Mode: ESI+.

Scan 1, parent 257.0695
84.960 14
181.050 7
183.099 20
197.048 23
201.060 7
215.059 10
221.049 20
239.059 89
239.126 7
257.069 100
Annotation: Likely metal adduct ion. (p = 0.61). It comes off at 95 s.

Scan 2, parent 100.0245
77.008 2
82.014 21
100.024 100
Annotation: Likely magnesium adduct ion: MgC2H6NO2+. (p = 0.55). It comes off at 98 s.

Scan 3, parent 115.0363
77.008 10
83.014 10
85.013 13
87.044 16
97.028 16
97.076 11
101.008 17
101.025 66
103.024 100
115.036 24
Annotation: No formula scored well. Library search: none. It comes off at 21 s.

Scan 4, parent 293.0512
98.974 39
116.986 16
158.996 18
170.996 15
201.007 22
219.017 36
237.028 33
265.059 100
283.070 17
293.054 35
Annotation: Likely calcium adduct ion: CaC9H17O8+. (p = 0.96). It comes off at 21 s.

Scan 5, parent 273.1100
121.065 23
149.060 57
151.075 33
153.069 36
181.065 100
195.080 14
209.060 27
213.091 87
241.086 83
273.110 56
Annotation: By mass alone: 121.065 C8H9O+. Candidate ion formulas, none certain: C11H18ClN4O2+ 0.09. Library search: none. It comes off at 110 s.

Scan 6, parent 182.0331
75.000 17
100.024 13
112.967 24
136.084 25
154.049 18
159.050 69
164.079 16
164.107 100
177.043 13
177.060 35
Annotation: No formula scored well. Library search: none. It comes off at 38 s.

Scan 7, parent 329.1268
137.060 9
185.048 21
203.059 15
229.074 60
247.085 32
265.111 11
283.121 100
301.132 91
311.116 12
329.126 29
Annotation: Likely metal adduct ion. (p = 0.79). It comes off at 178 s.

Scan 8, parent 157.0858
83.049 13 C5H7O+ (loss of C3H6O2)
83.086 16 C6H11+ (loss of C2H2O3)
93.070 16 C7H9+ (loss of CH2O2 + H2O)
97.065 100 C6H9O+ (loss of C2H4O2)
111.080 57 C7H11O+ (loss of CH2O2)
129.091 13 C7H13O2+ (loss of CO)
139.075 42 C8H11O2+ (loss of H2O)
142.078 10
145.023 18
157.086 21 C8H13O3+ (precursor)
Annotation: The ion is C8H13O3+. This scan alone may not settle the call. (p = 0.96). It comes off at 110 s.

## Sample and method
Source given for the study: Homo sapiens
Instrument: Q Exactive
Preparation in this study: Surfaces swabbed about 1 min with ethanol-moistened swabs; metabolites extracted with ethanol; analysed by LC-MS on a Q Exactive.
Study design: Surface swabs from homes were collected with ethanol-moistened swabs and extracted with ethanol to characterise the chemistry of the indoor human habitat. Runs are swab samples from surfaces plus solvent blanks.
Extract: ethanol
Setting: house
Material: surface swab
Title: Homechem LCMS data
